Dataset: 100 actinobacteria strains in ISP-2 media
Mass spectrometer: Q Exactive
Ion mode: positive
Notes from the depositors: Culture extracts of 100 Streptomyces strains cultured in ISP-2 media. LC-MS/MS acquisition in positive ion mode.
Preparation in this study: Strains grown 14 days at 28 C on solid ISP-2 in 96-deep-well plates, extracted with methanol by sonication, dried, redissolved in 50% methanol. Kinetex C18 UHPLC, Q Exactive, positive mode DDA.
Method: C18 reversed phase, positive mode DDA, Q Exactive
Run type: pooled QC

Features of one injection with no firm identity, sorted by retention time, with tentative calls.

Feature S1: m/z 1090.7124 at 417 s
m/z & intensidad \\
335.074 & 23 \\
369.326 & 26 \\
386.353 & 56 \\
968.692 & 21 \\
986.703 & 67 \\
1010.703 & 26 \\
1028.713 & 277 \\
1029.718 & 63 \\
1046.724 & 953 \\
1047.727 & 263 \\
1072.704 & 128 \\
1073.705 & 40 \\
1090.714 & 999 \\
Mass differences fit H2O to 1072.704, CO2 to 1046.724. Formula: undetermined. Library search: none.

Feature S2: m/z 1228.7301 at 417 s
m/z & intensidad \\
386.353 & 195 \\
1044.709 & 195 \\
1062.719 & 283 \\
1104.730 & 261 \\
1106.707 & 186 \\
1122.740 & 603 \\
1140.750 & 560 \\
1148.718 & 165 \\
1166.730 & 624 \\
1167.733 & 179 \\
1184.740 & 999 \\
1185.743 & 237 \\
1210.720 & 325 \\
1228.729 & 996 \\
[M+H]+ of C62H105N3O21; a weak lead is Niphimycin E, CNC(=N)NCCCC=CCCCC(C)CC(C)C1OC(=O)C(C)C(O)C=CC(C)C(O)CC(O)C(C)C(O)CCC(C)C(OC(=O)CC(=O)O)CC2(O)OC(CC(OC(=O)CC(=O)O)CC(O)CC(O)C(C)C(O)C=CC=CC1C)CC(O)C2O or something close to it. Likely class: Carboxylic acids and derivatives.
Ranked candidates for C62H105N3O21 [M+H]+: 19-O-malonylniphimycin, CNC(=N)NCCCC=CCCCC(C)CC(C)C1OC(=O)C(C)C(O)C=CC(C)C(O)CC(O)C(C)C(O)CCC(C)C(O)CC2(O)OC(CC(OC(=O)CC(=O)O)CC(O)CC(O)C(C)C(O)C=CC=CC1C)CC(OC(=O)CC(=O)O)C2O 16%; Niphimycin D, CN=C(N)NCCCC=CCCCC(C)CC(C)C1OC(=O)C(C)C(O)C=CC(C)C(O)CC(O)C(C)C(O)CCC(C)C(O)CC2(O)OC(CC(O)CC(OC(=O)CC(=O)O)CC(O)C(C)C(O)C=CC=CC1C)CC(OC(=O)CC(=O)O)C2O 9%; Niphimycin E, CNC(=N)NCCCC=CCCCC(C)CC(C)C1OC(=O)C(C)C(O)C=CC(C)C(O)CC(O)C(C)C(O)CCC(C)C(OC(=O)CC(=O)O)CC2(O)OC(CC(OC(=O)CC(=O)O)CC(O)CC(O)C(C)C(O)C=CC=CC1C)CC(O)C2O 4%; CNC(=N)NCCCC=CCCCC(C)CC(C)C1OC(=O)C(C)C(O)C=CC(C)C(O)CC(O)C(C)C(O)CCC(C)C(O)CC2(O)OC(CC(OC(=O)CC(=O)O)CC(O)CC(O)C(C)C(O)C=CC=CC1C)CC(O)C2OC(=O)CC(=O)O 3%; none of these 68%
Assigned peaks: 386.353 C25H44N3+; 1044.709 C58H98N3O13+ (loss of C4H8O8); 1062.719 C58H100N3O14+ (loss of C4H6O7); 1104.730 C60H102N3O15+ (loss of C2H4O6); 1106.707 C59H100N3O16+ (loss of C3H6O5); 1122.740 C60H104N3O16+ (loss of C2H2O5); 1140.750 C60H106N3O17+ (loss of C2O4); 1148.718 C61H102N3O17+ (loss of CH4O4); 1166.730 C61H104N3O18+ (loss of CH2O3); 1184.740 C61H106N3O19+ (loss of CO2); 1210.720 C62H104N3O20+ (loss of H2O); 1228.729 C62H106N3O21+ precursor

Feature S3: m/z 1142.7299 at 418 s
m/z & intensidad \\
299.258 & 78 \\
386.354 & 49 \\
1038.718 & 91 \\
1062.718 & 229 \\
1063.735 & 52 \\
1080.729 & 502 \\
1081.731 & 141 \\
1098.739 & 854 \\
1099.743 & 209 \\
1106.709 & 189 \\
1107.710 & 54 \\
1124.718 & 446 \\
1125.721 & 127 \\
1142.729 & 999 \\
[M+H]+ of C59H103N3O18; a weak lead is Niphimycin, CNC(=N)NCCCC=CCCCC(C)CC(C)C1OC(=O)C(C)C(O)C=CC(C)C(O)CC(O)C(C)C(O)CCC(C)C(O)CC2(O)OC(CC(OC(=O)CC(=O)O)CC(O)CC(O)C(C)C(O)C=CC=CC1C)CC(O)C2O or something close to it. Likely class: Macrolides and analogues.
Ranked candidates for C59H103N3O18 [M+H]+: Niphimycin, CNC(=N)NCCCC=CCCCC(C)CC(C)C1OC(=O)C(C)C(O)C=CC(C)C(O)CC(O)C(C)C(O)CCC(C)C(O)CC2(O)OC(CC(OC(=O)CC(=O)O)CC(O)CC(O)C(C)C(O)C=CC=CC1C)CC(O)C2O 25%; Scopafungin, CC(CCCC=CCCCN(C)C(=N)N)CC(C)C1OC(=O)C(C)C(O)C=CC(C)C(O)C(C)C(O)C(C)C(O)CCCC(O)CC2(O)OC(CC(OC(=O)CC(=O)O)CC(O)CC(O)C(C)C(O)C=CC=CC1C)CC(O)C2O 21%; niphimycin C, CN=C(N)NCCCC=CCCCC(C)CC(C)C1OC(=O)C(C)C(O)C=CC(C)C(O)CC(O)C(C)C(O)CCC(C)C(O)CC2(O)OC(CC(O)CC(OC(=O)CC(=O)O)CC(O)C(C)C(O)C=CC=CC1C)CC(O)C2O 11%; none of these 43%
Assigned peaks: 299.258 C18H35O3+; 1038.718 C56H100N3O14+ (loss of C3H4O4); 1062.718 C58H100N3O14+ (loss of CH4O4); 1080.729 C58H102N3O15+ (loss of CH2O3); 1098.739 C58H104N3O16+ (loss of CO2); 1106.709 C59H100N3O16+ (loss of 2 H2O); 1124.718 C59H102N3O17+ (loss of H2O); 1142.729 C59H104N3O18+ precursor

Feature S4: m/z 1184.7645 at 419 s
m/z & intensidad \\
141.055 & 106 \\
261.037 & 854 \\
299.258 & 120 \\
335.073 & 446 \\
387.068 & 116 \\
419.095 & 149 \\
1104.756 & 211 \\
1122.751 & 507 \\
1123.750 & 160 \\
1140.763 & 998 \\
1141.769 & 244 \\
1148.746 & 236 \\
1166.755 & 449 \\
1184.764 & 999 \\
Mass differences fit H2O to 1166.755, 2 H2O to 1148.746. Small ions: 141.055 C7H9O3+. Formula: undetermined. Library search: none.

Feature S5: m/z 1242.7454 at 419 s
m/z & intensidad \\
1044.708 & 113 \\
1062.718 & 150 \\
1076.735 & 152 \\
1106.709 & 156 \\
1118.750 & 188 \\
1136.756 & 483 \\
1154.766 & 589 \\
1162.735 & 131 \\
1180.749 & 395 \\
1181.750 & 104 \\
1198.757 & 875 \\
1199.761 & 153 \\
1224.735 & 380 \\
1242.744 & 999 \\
Mass differences fit H2O to 1224.735, CO2 to 1198.757. Formula: undetermined. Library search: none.

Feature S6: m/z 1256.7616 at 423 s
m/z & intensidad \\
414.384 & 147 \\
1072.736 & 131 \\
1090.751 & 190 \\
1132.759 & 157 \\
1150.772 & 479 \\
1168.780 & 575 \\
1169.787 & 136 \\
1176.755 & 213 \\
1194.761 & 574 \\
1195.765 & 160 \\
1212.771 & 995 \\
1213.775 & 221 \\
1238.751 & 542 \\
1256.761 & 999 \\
Mass differences fit H2O to 1238.751, CO2 to 1212.771. Formula: undetermined. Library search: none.

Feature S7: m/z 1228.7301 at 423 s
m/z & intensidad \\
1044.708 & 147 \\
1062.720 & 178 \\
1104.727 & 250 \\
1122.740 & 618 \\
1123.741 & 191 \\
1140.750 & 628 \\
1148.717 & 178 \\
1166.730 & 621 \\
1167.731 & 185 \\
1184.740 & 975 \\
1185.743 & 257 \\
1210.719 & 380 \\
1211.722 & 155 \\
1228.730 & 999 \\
[M+H]+ of C62H105N3O21; a weak lead is Niphimycin E, CNC(=N)NCCCC=CCCCC(C)CC(C)C1OC(=O)C(C)C(O)C=CC(C)C(O)CC(O)C(C)C(O)CCC(C)C(OC(=O)CC(=O)O)CC2(O)OC(CC(OC(=O)CC(=O)O)CC(O)CC(O)C(C)C(O)C=CC=CC1C)CC(O)C2O or something close to it. Likely class: Carboxylic acids and derivatives.
Ranked candidates for C62H105N3O21 [M+H]+: 19-O-malonylniphimycin, CNC(=N)NCCCC=CCCCC(C)CC(C)C1OC(=O)C(C)C(O)C=CC(C)C(O)CC(O)C(C)C(O)CCC(C)C(O)CC2(O)OC(CC(OC(=O)CC(=O)O)CC(O)CC(O)C(C)C(O)C=CC=CC1C)CC(OC(=O)CC(=O)O)C2O 16%; Niphimycin D, CN=C(N)NCCCC=CCCCC(C)CC(C)C1OC(=O)C(C)C(O)C=CC(C)C(O)CC(O)C(C)C(O)CCC(C)C(O)CC2(O)OC(CC(O)CC(OC(=O)CC(=O)O)CC(O)C(C)C(O)C=CC=CC1C)CC(OC(=O)CC(=O)O)C2O 9%; Niphimycin E, CNC(=N)NCCCC=CCCCC(C)CC(C)C1OC(=O)C(C)C(O)C=CC(C)C(O)CC(O)C(C)C(O)CCC(C)C(OC(=O)CC(=O)O)CC2(O)OC(CC(OC(=O)CC(=O)O)CC(O)CC(O)C(C)C(O)C=CC=CC1C)CC(O)C2O 4%; CNC(=N)NCCCC=CCCCC(C)CC(C)C1OC(=O)C(C)C(O)C=CC(C)C(O)CC(O)C(C)C(O)CCC(C)C(O)CC2(O)OC(CC(OC(=O)CC(=O)O)CC(O)CC(O)C(C)C(O)C=CC=CC1C)CC(O)C2OC(=O)CC(=O)O 3%; none of these 68%
Assigned peaks: 1044.708 C58H98N3O13+ (loss of C4H8O8); 1062.720 C58H100N3O14+ (loss of C4H6O7); 1122.740 C60H104N3O16+ (loss of C2H2O5); 1140.750 C60H106N3O17+ (loss of C2O4); 1148.717 C61H102N3O17+ (loss of CH4O4); 1166.730 C61H104N3O18+ (loss of CH2O3); 1184.740 C61H106N3O19+ (loss of CO2); 1210.719 C62H104N3O20+ (loss of H2O); 1228.730 C62H106N3O21+ precursor

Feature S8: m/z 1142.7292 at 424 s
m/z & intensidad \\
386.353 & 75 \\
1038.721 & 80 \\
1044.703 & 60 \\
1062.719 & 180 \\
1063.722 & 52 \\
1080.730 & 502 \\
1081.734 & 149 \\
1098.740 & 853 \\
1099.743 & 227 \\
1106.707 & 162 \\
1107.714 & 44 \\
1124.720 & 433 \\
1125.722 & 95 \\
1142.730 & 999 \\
[M+H]+ of C59H103N3O18; a weak lead is Niphimycin, CNC(=N)NCCCC=CCCCC(C)CC(C)C1OC(=O)C(C)C(O)C=CC(C)C(O)CC(O)C(C)C(O)CCC(C)C(O)CC2(O)OC(CC(OC(=O)CC(=O)O)CC(O)CC(O)C(C)C(O)C=CC=CC1C)CC(O)C2O or something close to it. Likely class: Macrolides and analogues.
Ranked candidates for C59H103N3O18 [M+H]+: Niphimycin, CNC(=N)NCCCC=CCCCC(C)CC(C)C1OC(=O)C(C)C(O)C=CC(C)C(O)CC(O)C(C)C(O)CCC(C)C(O)CC2(O)OC(CC(OC(=O)CC(=O)O)CC(O)CC(O)C(C)C(O)C=CC=CC1C)CC(O)C2O 25%; Scopafungin, CC(CCCC=CCCCN(C)C(=N)N)CC(C)C1OC(=O)C(C)C(O)C=CC(C)C(O)C(C)C(O)C(C)C(O)CCCC(O)CC2(O)OC(CC(OC(=O)CC(=O)O)CC(O)CC(O)C(C)C(O)C=CC=CC1C)CC(O)C2O 21%; niphimycin C, CN=C(N)NCCCC=CCCCC(C)CC(C)C1OC(=O)C(C)C(O)C=CC(C)C(O)CC(O)C(C)C(O)CCC(C)C(O)CC2(O)OC(CC(O)CC(OC(=O)CC(=O)O)CC(O)C(C)C(O)C=CC=CC1C)CC(O)C2O 11%; none of these 43%
Assigned peaks: 386.353 C25H44N3+; 1038.721 C56H100N3O14+ (loss of C3H4O4); 1062.719 C58H100N3O14+ (loss of CH4O4); 1080.730 C58H102N3O15+ (loss of CH2O3); 1098.740 C58H104N3O16+ (loss of CO2); 1106.707 C59H100N3O16+ (loss of 2 H2O); 1124.720 C59H102N3O17+ (loss of H2O); 1142.730 C59H104N3O18+ precursor
